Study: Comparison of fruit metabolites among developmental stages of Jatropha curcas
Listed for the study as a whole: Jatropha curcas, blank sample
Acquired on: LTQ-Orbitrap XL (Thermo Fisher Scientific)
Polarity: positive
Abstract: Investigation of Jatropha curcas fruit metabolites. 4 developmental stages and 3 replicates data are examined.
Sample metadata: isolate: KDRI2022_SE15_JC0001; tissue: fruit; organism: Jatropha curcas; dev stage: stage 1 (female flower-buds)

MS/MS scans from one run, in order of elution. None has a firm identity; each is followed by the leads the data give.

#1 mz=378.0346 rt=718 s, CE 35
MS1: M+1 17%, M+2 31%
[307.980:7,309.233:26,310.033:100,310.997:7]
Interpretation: Likely inorganic or metal-containing ion. This scan alone may not settle the call.

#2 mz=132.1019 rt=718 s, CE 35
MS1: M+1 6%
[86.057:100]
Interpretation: Composition C6H14NO2+; not identified further. Much of the strong signal is not assigned to this ion.

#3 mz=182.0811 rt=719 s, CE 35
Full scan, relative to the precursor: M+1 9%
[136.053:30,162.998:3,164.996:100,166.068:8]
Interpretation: Best ion formula, uncertain: C9H12NO3+. This scan alone may not settle the call. Much of the strong signal is not assigned to this ion.

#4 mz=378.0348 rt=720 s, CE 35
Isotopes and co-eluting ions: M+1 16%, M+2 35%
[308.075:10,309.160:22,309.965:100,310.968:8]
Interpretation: Likely inorganic or metal-containing ion. This scan alone may not settle the call.

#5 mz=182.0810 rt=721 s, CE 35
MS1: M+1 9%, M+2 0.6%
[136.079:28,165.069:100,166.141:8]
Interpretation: Best ion formula, uncertain: C9H12NO3+. This scan alone may not settle the call. Much of the strong signal is not assigned to this ion.

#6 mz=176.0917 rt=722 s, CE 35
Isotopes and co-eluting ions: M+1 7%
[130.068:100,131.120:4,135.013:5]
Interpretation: Composition C7H14NO4+; not identified further. This scan alone may not settle the call. Much of the strong signal is not assigned to this ion.

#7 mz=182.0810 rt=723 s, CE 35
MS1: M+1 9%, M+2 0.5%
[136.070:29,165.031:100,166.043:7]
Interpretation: Best ion formula, uncertain: C9H12NO3+. This scan alone may not settle the call. Much of the strong signal is not assigned to this ion.

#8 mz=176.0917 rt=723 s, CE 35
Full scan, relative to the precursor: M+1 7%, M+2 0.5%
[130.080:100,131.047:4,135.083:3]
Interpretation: Composition C7H14NO4+; not identified further. This scan alone may not settle the call. Much of the strong signal is not assigned to this ion.

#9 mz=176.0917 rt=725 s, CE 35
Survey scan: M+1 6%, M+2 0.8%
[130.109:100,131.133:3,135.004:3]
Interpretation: Best ion formula, uncertain: C7H14NO4+. Much of the strong signal is not assigned to this ion.

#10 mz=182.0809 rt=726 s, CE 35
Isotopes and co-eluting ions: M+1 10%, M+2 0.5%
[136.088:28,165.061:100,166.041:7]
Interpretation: Best ion formula, uncertain: C9H12NO3+. This scan alone may not settle the call. Much of the strong signal is not assigned to this ion.

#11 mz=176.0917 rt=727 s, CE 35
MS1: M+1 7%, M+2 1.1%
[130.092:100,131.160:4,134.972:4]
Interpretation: Best ion formula, uncertain: C7H14NO4+. This scan alone may not settle the call. Much of the strong signal is not assigned to this ion.

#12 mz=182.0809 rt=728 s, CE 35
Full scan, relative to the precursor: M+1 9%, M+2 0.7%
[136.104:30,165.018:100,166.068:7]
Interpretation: Best ion formula, uncertain: C9H12NO3+. This scan alone may not settle the call. Much of the strong signal is not assigned to this ion.

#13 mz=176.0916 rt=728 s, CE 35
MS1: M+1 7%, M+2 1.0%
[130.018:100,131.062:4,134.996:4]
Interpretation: Best ion formula, uncertain: C7H14NO4+. This scan alone may not settle the call. Much of the strong signal is not assigned to this ion.

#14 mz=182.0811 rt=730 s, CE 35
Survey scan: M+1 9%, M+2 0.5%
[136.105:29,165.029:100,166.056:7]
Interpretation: Best ion formula, uncertain: C9H12NO3+. This scan alone may not settle the call. Much of the strong signal is not assigned to this ion.

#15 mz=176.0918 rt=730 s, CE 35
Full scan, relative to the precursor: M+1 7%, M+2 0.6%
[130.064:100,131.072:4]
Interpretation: Composition C7H14NO4+; not identified further. This scan alone may not settle the call. Much of the strong signal is not assigned to this ion.

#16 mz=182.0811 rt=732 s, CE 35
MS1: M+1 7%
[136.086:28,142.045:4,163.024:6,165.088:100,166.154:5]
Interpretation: Best ion formula, uncertain: C9H12NO3+. This scan alone may not settle the call. Much of the strong signal is not assigned to this ion.

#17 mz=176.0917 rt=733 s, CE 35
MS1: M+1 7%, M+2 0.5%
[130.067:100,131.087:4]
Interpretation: Composition C7H14NO4+; not identified further. This scan alone may not settle the call. Much of the strong signal is not assigned to this ion.

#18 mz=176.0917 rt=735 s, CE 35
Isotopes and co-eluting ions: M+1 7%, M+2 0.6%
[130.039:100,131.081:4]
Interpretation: Composition C7H14NO4+; not identified further. This scan alone may not settle the call. Much of the strong signal is not assigned to this ion.

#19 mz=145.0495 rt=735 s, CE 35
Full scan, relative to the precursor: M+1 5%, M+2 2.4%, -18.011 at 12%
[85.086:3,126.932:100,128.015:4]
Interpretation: Best ion formula, uncertain: C6H9O4+. This scan alone may not settle the call. Much of the strong signal is not assigned to this ion.

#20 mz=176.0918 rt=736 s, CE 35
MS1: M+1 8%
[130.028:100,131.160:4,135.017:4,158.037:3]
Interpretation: Composition C7H14NO4+; not identified further. This scan alone may not settle the call. Much of the strong signal is not assigned to this ion.

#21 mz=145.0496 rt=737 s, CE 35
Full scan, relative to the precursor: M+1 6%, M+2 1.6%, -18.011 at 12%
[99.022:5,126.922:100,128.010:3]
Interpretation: Best ion formula, uncertain: C6H9O4+. This scan alone may not settle the call. Much of the strong signal is not assigned to this ion.

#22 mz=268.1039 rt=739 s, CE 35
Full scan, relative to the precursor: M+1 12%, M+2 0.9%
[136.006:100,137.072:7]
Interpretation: Composition C10H14N5O4+; not identified further. This scan alone may not settle the call. Much of the strong signal is not assigned to this ion.

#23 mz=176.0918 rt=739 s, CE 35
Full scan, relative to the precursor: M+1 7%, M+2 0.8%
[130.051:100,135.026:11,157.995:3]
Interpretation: Best ion formula, uncertain: C7H14NO4+.
Fragment ions: 130.051 = C5H8NO3+ (C2H6O lost)

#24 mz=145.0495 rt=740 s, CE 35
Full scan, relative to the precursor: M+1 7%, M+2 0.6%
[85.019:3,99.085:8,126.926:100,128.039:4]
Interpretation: Best ion formula, uncertain: C6H9O4+. Much of the strong signal is not assigned to this ion.

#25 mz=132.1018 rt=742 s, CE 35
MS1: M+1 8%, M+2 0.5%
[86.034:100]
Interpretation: Best ion formula, uncertain: C6H14NO2+. Much of the strong signal is not assigned to this ion.

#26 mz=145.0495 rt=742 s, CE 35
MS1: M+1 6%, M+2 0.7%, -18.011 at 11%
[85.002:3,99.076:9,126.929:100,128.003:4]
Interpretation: Best ion formula, uncertain: C6H9O4+. Much of the strong signal is not assigned to this ion.

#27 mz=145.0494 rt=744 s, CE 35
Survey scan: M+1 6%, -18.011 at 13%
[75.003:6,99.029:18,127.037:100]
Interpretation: Best ion formula, uncertain: C6H9O4+.

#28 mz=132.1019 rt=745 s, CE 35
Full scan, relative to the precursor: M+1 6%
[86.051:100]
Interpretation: Best ion formula, uncertain: C6H14NO2+. Much of the strong signal is not assigned to this ion.

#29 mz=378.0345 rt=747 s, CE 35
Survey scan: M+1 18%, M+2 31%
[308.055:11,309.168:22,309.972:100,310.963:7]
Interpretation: Likely inorganic or metal-containing ion. This scan alone may not settle the call.

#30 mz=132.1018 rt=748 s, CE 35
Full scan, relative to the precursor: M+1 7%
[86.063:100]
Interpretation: Best ion formula, uncertain: C6H14NO2+. Much of the strong signal is not assigned to this ion.

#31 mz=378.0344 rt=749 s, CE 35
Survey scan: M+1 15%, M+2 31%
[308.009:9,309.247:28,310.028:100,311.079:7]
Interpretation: Likely inorganic or metal-containing ion. This scan alone may not settle the call.

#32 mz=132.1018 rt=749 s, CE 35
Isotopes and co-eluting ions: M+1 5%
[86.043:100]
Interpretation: Best ion formula, uncertain: C6H14NO2+. Much of the strong signal is not assigned to this ion.

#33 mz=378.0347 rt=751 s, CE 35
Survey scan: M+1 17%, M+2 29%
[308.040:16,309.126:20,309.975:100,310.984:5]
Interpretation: Likely inorganic or metal-containing ion. This scan alone may not settle the call.

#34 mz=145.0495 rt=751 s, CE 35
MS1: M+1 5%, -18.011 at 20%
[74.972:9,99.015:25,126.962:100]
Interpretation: Best ion formula, uncertain: C6H9O4+. This scan alone may not settle the call. Much of the strong signal is not assigned to this ion.
